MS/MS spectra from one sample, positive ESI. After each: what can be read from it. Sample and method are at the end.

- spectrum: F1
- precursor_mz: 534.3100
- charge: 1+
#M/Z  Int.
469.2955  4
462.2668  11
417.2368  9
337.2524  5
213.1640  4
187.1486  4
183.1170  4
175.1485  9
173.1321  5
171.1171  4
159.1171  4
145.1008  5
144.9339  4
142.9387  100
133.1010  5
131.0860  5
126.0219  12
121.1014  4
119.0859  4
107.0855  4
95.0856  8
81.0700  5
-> Low-mass fragments fit 133.1010 C10H13+, 95.0856 C7H11+, 81.0700 C6H9+. Formula: undetermined. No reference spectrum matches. Eluted at 3.8 min.

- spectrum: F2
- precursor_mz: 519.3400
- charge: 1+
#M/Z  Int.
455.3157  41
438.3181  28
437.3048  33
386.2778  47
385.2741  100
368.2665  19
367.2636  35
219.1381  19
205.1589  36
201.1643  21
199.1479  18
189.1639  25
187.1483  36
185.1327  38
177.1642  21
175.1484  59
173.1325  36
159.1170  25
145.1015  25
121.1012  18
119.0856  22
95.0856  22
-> Low-mass fragments fit 173.1325 C13H17+, 159.1170 C12H15+, 145.1015 C11H13+, 119.0856 C9H11+, 95.0856 C7H11+. Formula: undetermined. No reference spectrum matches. Eluted at 3.9 min.

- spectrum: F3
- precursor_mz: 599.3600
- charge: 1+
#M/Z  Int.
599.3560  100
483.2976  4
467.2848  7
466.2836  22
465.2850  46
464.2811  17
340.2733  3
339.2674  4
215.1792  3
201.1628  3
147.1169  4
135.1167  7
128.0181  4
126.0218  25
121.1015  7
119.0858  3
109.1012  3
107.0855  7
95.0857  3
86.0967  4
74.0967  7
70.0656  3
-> Low-mass fragments fit 147.1169 C11H15+, 135.1167 C10H15+, 119.0858 C9H11+, 109.1012 C8H13+, 107.0855 C8H11+, 95.0857 C7H11+, 86.0967 C5H12N+, 74.0967 C4H12N+, 70.0656 C4H8N+. Formula: undetermined. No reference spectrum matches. Eluted at 3.7 min.

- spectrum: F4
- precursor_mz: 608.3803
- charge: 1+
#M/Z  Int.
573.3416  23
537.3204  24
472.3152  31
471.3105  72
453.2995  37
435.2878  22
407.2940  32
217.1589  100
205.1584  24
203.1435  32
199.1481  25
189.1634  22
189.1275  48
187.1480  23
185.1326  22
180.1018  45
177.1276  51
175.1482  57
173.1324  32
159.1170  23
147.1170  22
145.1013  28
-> Mass differences fit H2O + NH3 to 573.3416. Low-mass fragments fit 173.1324 C13H17+, 159.1170 C12H15+, 147.1170 C11H15+, 145.1013 C11H13+. Formula: undetermined. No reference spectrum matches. Eluted at 3.7 min.

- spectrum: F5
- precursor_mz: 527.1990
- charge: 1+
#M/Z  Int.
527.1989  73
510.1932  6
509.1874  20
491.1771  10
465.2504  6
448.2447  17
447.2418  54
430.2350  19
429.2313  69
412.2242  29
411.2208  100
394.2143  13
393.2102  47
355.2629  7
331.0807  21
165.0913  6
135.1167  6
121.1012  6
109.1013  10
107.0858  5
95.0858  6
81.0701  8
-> Mass differences fit H2O to 509.1874, SO3 to 447.2418. Low-mass fragments fit 135.1167 C10H15+, 109.1013 C8H13+, 107.0858 C8H11+, 95.0858 C7H11+, 81.0701 C6H9+. Candidate ion formulas, none certain: C23H35N4O6S2+, score 0.12. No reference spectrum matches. Eluted at 3.7 min.

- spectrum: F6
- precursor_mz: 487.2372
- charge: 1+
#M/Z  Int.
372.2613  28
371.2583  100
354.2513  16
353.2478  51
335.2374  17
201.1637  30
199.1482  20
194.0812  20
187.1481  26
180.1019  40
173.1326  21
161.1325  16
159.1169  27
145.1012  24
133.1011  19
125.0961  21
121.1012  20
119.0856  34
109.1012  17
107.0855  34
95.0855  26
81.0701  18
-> Tentative composition C24H39O8S+. Class: Steroids and steroid derivatives. Eluted at 3.6 min.
Possible structures for C24H38O8S [M+H]+ (probability): CC(CCC(=O)O)C1CCC2C3C(OS(=O)(=O)O)CC4CC(=O)CCC4(C)C3CC(O)C12C (0.21); CC(CCC(=O)O)C1CCC2C3C(O)C=C4CC(OS(=O)(=O)O)CCC4(C)C3CC(O)C12C (in silico) (0.03); something else (0.76)
Fragment ions: 201.1637 C15H21+; 199.1482 C15H19+; 187.1481 C14H19+; 173.1326 C13H17+; 161.1325 C12H17+; 159.1169 C12H15+; 145.1012 C11H13+; 133.1011 C10H13+; 125.0961 C8H13O+; 119.0856 C9H11+; 109.1012 C8H13+; 107.0855 C8H11+; 95.0855 C7H11+; 81.0701 C6H9+

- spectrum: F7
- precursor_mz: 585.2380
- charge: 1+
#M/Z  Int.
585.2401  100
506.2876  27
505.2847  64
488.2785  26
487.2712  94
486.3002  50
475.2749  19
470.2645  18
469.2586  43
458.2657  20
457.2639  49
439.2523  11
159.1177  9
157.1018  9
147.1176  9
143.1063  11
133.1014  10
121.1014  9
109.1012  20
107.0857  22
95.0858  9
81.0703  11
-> Low-mass fragments fit 159.1177 C12H15+, 157.1018 C12H13+, 147.1176 C11H15+, 133.1014 C10H13+, 109.1012 C8H13+, 107.0857 C8H11+, 95.0858 C7H11+, 81.0703 C6H9+. Formula: undetermined. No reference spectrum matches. Eluted at 3.8 min.

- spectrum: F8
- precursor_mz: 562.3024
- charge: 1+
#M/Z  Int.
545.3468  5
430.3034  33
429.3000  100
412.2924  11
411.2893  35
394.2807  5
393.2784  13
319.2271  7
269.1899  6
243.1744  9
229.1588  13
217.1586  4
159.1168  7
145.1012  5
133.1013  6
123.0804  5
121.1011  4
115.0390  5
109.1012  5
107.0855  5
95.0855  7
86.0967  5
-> C27H48NO9S+; most likely C27H44O9S as [M+NH4]+. No structure assigned. Eluted at 3.6 min.

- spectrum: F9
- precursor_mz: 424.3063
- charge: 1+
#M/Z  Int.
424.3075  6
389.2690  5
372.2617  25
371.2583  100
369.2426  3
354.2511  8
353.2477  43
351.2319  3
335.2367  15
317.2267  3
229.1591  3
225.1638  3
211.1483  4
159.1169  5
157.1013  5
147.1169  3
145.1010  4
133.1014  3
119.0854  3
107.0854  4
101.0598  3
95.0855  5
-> Likely 3-Dehydrocholic acid, CC(CCC(=O)O)C1CCC2C3C(O)CC4CC(=O)CCC4(C)C3CC(O)C12C or a close isomer (C24H38O5, [M+NH4]+). Class: Steroids and steroid derivatives. Eluted at 3.6 min.
Possible structures for C24H38O5 [M+NH4]+ (probability): 3-Dehydrocholic acid, CC(CCC(=O)O)C1CCC2C3C(O)CC4CC(=O)CCC4(C)C3CC(O)C12C (0.39); something else (0.61)
Fragment ions: 424.3075 C24H42NO5+ (precursor); 389.2690 C24H37O4+; 371.2583 C24H35O3+; 353.2477 C24H33O2+; 335.2367 C24H31O+; 159.1169 C12H15+; 157.1013 C12H13+; 95.0855 C7H11+

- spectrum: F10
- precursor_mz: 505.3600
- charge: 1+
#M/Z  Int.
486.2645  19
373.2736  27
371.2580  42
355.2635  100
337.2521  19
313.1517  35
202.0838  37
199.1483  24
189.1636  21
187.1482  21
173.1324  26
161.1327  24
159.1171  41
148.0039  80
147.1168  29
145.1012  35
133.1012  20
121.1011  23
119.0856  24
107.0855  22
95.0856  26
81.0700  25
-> Low-mass fragments fit 173.1324 C13H17+, 161.1327 C12H17+, 159.1171 C12H15+, 147.1168 C11H15+, 145.1012 C11H13+, 133.1012 C10H13+, 119.0856 C9H11+, 107.0855 C8H11+, 95.0856 C7H11+, 81.0700 C6H9+. Formula: undetermined. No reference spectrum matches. Eluted at 3.6 min.

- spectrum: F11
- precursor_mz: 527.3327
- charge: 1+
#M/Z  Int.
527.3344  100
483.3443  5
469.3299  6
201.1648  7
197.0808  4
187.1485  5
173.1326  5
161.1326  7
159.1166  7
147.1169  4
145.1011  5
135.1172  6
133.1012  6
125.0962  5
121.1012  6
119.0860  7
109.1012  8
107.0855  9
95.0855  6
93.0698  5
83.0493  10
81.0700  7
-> Mass differences fit CO2 to 483.3443. Low-mass fragments fit 173.1326 C13H17+, 161.1326 C12H17+, 159.1166 C12H15+, 147.1169 C11H15+, 145.1011 C11H13+, 135.1172 C10H15+, 133.1012 C10H13+, 119.0860 C9H11+, 109.1012 C8H13+, 107.0855 C8H11+, 95.0855 C7H11+, 93.0698 C7H9+, 81.0700 C6H9+. Candidate ion formulas, none certain: C27H47N2O8+, score 0.18. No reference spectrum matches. Eluted at 3.6 min.

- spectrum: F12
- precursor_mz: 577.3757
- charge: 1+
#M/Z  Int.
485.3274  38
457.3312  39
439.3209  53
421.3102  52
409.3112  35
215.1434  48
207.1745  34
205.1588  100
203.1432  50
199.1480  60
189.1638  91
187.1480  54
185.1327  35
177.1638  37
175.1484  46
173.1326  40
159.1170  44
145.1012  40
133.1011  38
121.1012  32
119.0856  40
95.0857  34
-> Tentative composition C33H53O8+. Eluted at 3.7 min.
Fragment ions: 485.3274 C30H45O5+; 457.3312 C29H45O4+; 439.3209 C29H43O3+; 409.3112 C28H41O2+; 215.1434 C15H19O+; 207.1745 C14H23O+; 205.1588 C14H21O+; 203.1432 C14H19O+; 199.1480 C15H19+; 189.1638 C14H21+; 187.1480 C14H19+; 185.1327 C14H17+; 177.1638 C13H21+; 175.1484 C13H19+; 173.1326 C13H17+; 159.1170 C12H15+; 145.1012 C11H13+; 133.1011 C10H13+; 119.0856 C9H11+; 95.0857 C7H11+

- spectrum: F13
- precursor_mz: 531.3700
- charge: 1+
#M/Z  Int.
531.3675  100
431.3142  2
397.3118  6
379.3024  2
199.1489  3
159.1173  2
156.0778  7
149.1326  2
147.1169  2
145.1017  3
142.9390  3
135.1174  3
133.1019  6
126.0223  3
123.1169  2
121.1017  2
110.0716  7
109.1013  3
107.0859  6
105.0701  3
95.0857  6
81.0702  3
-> Low-mass fragments fit 159.1173 C12H15+, 149.1326 C11H17+, 147.1169 C11H15+, 145.1017 C11H13+, 135.1174 C10H15+, 133.1019 C10H13+, 123.1169 C9H15+, 109.1013 C8H13+, 107.0859 C8H11+, 105.0701 C8H9+, 95.0857 C7H11+, 81.0702 C6H9+. Formula: undetermined. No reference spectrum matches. Eluted at 3.8 min.

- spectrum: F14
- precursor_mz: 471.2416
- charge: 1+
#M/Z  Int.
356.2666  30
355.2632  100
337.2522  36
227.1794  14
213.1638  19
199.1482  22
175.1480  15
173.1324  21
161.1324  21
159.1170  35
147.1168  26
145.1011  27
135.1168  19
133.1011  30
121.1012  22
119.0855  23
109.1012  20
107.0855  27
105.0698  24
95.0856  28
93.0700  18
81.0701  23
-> Tentative composition C24H39O7S+. Class: Steroids and steroid derivatives. Eluted at 3.6 min.
Fragment ions: 227.1794 C17H23+; 213.1638 C16H21+; 199.1482 C15H19+; 175.1480 C13H19+; 173.1324 C13H17+; 161.1324 C12H17+; 159.1170 C12H15+; 147.1168 C11H15+; 145.1011 C11H13+; 135.1168 C10H15+; 133.1011 C10H13+; 119.0855 C9H11+; 109.1012 C8H13+; 107.0855 C8H11+; 105.0698 C8H9+; 95.0856 C7H11+; 93.0700 C7H9+; 81.0701 C6H9+

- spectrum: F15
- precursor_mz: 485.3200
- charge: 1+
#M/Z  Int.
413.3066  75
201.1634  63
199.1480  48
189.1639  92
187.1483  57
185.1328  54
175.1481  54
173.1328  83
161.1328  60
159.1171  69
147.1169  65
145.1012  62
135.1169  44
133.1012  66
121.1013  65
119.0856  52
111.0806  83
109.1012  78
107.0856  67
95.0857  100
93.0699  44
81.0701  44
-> Tentative composition C28H46NaO5+. Another ion of the same compound would help confirm this. Eluted at 3.9 min.
Fragment ions: 413.3066 C27H41O3+; 201.1634 C15H21+; 199.1480 C15H19+; 189.1639 C14H21+; 187.1483 C14H19+; 185.1328 C14H17+; 175.1481 C13H19+; 173.1328 C13H17+; 161.1328 C12H17+; 159.1171 C12H15+; 147.1169 C11H15+; 145.1012 C11H13+; 135.1169 C10H15+; 133.1012 C10H13+; 119.0856 C9H11+; 111.0806 C7H11O+; 109.1012 C8H13+; 107.0856 C8H11+; 95.0857 C7H11+; 93.0699 C7H9+; 81.0701 C6H9+

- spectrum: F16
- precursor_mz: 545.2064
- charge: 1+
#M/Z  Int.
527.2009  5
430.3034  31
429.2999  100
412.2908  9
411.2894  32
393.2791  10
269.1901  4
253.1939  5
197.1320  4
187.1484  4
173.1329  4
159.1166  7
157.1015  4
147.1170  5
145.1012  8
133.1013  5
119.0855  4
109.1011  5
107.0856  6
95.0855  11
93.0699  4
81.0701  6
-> Low-mass fragments fit 159.1166 C12H15+, 147.1170 C11H15+, 145.1012 C11H13+, 133.1013 C10H13+, 107.0856 C8H11+, 95.0855 C7H11+, 81.0701 C6H9+. Formula: undetermined. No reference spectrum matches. Eluted at 3.7 min.

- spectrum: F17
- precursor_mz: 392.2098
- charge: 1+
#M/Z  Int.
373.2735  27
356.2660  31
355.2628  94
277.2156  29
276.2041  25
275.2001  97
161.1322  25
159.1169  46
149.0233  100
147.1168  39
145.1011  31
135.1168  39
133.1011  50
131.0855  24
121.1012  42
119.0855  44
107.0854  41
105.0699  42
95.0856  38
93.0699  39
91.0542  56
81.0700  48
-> C18H34NO6S+; most likely C18H30O6S as [M+NH4]+. No structure assigned. Eluted at 3.8 min.
Fragment ions: 161.1322 C12H17+; 159.1169 C12H15+; 149.0233 C8H5O3+; 147.1168 C11H15+; 145.1011 C11H13+; 135.1168 C10H15+; 133.1011 C10H13+; 131.0855 C10H11+; 119.0855 C9H11+; 107.0854 C8H11+; 105.0699 C8H9+; 95.0856 C7H11+; 93.0699 C7H9+; 91.0542 C7H7+; 81.0700 C6H9+

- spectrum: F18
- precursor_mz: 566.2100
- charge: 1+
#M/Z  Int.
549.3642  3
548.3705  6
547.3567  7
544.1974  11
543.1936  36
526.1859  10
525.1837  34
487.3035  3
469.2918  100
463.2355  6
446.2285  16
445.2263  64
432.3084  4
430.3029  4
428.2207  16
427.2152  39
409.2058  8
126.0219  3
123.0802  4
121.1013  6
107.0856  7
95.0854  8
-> Low-mass fragments fit 107.0856 C8H11+, 95.0854 C7H11+. Formula: undetermined. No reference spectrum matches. Eluted at 3.6 min.

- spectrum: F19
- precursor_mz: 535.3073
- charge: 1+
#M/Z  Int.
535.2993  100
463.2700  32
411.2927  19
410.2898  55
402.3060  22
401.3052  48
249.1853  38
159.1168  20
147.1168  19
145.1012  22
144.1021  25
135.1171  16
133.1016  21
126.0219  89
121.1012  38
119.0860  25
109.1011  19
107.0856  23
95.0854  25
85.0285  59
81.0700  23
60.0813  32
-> Low-mass fragments fit 159.1168 C12H15+, 147.1168 C11H15+, 145.1012 C11H13+, 135.1171 C10H15+, 133.1016 C10H13+, 119.0860 C9H11+, 109.1011 C8H13+, 107.0856 C8H11+, 95.0854 C7H11+, 85.0285 C4H5O2+, 81.0700 C6H9+, 60.0813 C3H10N+. Possible markers: 85.0285 (the acylcarnitine marker). Formula: undetermined. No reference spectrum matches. Eluted at 3.6 min.

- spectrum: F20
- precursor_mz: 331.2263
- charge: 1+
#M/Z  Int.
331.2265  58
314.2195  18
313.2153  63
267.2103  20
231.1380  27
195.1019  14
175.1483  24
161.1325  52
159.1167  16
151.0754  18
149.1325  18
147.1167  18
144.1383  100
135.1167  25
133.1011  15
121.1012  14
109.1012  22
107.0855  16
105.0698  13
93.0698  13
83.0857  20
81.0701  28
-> C21H31O3+; most likely C21H30O3 as [M+H]+. No structure assigned. Eluted at 3.6 min.
Fragment ions: 331.2265 C21H31O3+ (precursor); 313.2153 C21H29O2+; 267.2103 C20H27+; 231.1380 C15H19O2+; 195.1019 C11H15O3+; 175.1483 C13H19+; 161.1325 C12H17+; 159.1167 C12H15+; 151.0754 C9H11O2+; 149.1325 C11H17+; 147.1167 C11H15+; 135.1167 C10H15+; 133.1011 C10H13+; 109.1012 C8H13+; 107.0855 C8H11+; 105.0698 C8H9+; 93.0698 C7H9+; 83.0857 C6H11+; 81.0701 C6H9+

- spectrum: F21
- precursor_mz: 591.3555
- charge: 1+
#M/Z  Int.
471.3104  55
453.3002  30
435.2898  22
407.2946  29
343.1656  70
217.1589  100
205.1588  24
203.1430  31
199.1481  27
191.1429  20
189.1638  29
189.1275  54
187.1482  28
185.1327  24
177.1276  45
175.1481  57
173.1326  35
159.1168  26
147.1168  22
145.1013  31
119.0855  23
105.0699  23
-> Low-mass fragments fit 173.1326 C13H17+, 159.1168 C12H15+, 147.1168 C11H15+, 145.1013 C11H13+, 119.0855 C9H11+, 105.0699 C8H9+. Formula: undetermined. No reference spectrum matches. Eluted at 3.8 min.

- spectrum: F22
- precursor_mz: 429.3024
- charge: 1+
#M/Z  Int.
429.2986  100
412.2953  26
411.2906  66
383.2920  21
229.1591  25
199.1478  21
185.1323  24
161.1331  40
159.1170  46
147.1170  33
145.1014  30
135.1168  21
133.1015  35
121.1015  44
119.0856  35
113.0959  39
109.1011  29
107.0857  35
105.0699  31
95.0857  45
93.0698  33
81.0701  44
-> Mass differences fit H2O to 411.2906. Low-mass fragments fit 161.1331 C12H17+, 159.1170 C12H15+, 147.1170 C11H15+, 145.1014 C11H13+, 135.1168 C10H15+, 133.1015 C10H13+, 119.0856 C9H11+, 109.1011 C8H13+, 107.0857 C8H11+, 105.0699 C8H9+, 95.0857 C7H11+, 93.0698 C7H9+, 81.0701 C6H9+. Formula: undetermined. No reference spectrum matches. Eluted at 3.8 min.

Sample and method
Sample origin: Mus musculus
MS platform: Q Exactive
Preparation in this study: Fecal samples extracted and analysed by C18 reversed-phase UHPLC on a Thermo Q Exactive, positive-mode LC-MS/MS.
Method: C18 RP UHPLC, Q Exactive, positive mode
Strain: C57BL/6N
Treatment: control (no sleep disruption)
Medium: high-fat diet
Material: feces
Latitude and longitude as deposited: 42.06 N, 87.67 W
Time: day 4 of sleep disruption
Data set: ONR MouseStudy
Accession: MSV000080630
